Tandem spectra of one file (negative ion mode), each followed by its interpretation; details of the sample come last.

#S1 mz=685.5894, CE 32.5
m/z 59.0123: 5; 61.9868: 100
Likely inorganic or metal-containing ion. Estimated probability 0.65. Observed at 215 s.

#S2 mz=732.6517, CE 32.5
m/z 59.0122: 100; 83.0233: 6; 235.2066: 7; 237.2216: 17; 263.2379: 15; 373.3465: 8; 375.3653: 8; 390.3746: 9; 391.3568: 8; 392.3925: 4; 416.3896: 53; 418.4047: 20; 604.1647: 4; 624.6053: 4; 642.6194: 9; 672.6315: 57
Tentative composition C46H86NO5-. Observed at 214 s.

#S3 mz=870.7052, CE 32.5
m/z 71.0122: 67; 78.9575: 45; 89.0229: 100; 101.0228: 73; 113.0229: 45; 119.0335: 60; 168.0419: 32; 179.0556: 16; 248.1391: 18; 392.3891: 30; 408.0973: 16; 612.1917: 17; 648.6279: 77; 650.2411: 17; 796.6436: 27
Composition C50H96NO10-; not identified further. Some main peaks are unassigned, so the spectrum may be mixed. Observed at 213 s.

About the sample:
Organism or sample type: Homo sapiens
Instrument: Thermo Q Exactive Orbitrap
Extract: methanol
Clinical group: healthy control
Method: reversed-phase C18, negative mode
Material: whole blood
Sample: disease state: Healthy control; sample source: Whole blood
Data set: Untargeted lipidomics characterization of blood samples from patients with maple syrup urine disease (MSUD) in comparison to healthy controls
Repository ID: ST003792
